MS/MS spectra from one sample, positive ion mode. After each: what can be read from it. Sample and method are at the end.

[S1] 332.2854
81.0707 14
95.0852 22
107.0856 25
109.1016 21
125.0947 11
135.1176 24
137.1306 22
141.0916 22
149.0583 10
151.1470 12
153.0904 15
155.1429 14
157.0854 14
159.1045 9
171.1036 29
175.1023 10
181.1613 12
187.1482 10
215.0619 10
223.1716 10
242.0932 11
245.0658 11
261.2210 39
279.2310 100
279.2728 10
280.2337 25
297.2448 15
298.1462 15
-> Fragments with one fitting formula: 109.1016 C8H13+, 107.0856 C8H11+, 81.0707 C6H9+. Retention 10.4 min.

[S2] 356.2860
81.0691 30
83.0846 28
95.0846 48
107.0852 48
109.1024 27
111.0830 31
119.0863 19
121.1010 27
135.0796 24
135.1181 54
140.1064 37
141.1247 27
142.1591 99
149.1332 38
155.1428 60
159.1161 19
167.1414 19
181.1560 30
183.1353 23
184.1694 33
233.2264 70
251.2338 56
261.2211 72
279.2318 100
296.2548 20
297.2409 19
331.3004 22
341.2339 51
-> Fragments with one fitting formula: 149.1332 C11H17+, 142.1591 C9H20N+, 135.1181 C10H15+, 121.1010 C9H13+, 119.0863 C9H11+, 109.1024 C8H13+, 83.0846 C6H11+. Retention 10.4 min.

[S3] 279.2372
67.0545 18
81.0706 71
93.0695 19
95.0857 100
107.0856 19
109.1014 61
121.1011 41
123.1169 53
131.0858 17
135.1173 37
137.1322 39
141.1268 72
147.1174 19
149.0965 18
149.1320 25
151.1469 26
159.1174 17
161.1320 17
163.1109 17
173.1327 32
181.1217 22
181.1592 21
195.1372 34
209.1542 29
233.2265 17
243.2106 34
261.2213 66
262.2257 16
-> Fragments with one fitting formula: 67.0545 C5H7+. Retention 10.3 min.

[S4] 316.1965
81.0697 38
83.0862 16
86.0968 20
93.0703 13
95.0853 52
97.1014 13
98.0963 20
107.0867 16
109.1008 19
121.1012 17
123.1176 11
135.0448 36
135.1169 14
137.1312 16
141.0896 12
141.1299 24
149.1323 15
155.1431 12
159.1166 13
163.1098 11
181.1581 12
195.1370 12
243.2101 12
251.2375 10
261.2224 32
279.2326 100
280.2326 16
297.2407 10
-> Fragments with one fitting formula: 135.1169 C10H15+, 123.1176 C9H15+, 121.1012 C9H13+, 107.0867 C8H11+, 98.0963 C6H12N+, 97.1014 C7H13+, 93.0703 C7H9+, 86.0968 C5H12N+, 83.0862 C6H11+, 81.0697 C6H9+. Retention 10.3 min.

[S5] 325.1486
181.0648 9 C13H9O+
181.1016 10 C14H13+
182.0761 7
195.0804 9 C14H11O+
209.0951 16 C15H13O+
210.1059 8
211.1125 7 C15H15O+
223.0756 10 C15H11O2+
236.0831 9
237.0909 26 C16H13O2+ (loss of C4H8O2)
238.0977 10
239.1083 8 C16H15O2+ (loss of C4H6O2)
243.0599 6
250.0992 8
251.1440 20 C18H19O+ (loss of C2H2O3)
253.1581 26 C18H21O+ (loss of C2O3)
254.1642 7
265.0856 22 C17H13O3+ (loss of C3H8O)
279.1376 100 C19H19O2+ (loss of CH2O2)
280.1425 15
281.1540 82 C19H21O2+ (loss of CO2)
282.1577 13
283.0958 11 C17H15O4+ (loss of C3H6)
296.1044 8
297.1482 21 C19H21O3+ (loss of CO)
307.1332 83 C20H19O3+ (loss of H2O)
308.1363 22
325.1440 49 C20H21O4+ (precursor)
-> C20H21O4+; most likely C20H20O4 as [M+H]+. No structure assigned. (p = 0.70). Retention 10.3 min.

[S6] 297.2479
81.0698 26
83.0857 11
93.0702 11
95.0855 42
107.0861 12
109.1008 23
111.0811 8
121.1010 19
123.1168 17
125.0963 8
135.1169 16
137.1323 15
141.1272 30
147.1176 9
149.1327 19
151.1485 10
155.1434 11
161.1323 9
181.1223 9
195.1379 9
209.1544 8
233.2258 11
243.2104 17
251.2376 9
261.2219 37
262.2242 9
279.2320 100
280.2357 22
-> Fragments with one fitting formula: 95.0855 C7H11+, 93.0702 C7H9+, 83.0857 C6H11+, 81.0698 C6H9+. Retention 10.3 min.

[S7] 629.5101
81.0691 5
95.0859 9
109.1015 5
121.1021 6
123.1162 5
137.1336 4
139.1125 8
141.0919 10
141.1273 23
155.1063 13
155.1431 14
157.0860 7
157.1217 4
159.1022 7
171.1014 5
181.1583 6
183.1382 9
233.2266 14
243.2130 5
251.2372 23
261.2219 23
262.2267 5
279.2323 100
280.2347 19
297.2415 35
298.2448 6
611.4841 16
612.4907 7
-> Fragments with one fitting formula: 121.1021 C9H13+, 109.1015 C8H13+, 95.0859 C7H11+. Retention 10.4 min.

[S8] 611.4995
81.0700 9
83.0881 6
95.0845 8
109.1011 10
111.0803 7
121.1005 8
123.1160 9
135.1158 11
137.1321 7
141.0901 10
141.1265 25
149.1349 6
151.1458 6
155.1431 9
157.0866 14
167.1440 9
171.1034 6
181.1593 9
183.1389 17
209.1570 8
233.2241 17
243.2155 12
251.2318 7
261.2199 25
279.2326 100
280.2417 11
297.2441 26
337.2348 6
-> Fragments with one fitting formula: 109.1011 C8H13+, 81.0700 C6H9+. Retention 10.4 min.

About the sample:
Acquired on: Maxis II HD Bruker q-TOF
Sample metadata: material: NIH natural products library plate 15; method: filtering window 5 Da
Dataset: Filtering window from 0.5 to 10 Da - NIH natural products plate 15
Accession: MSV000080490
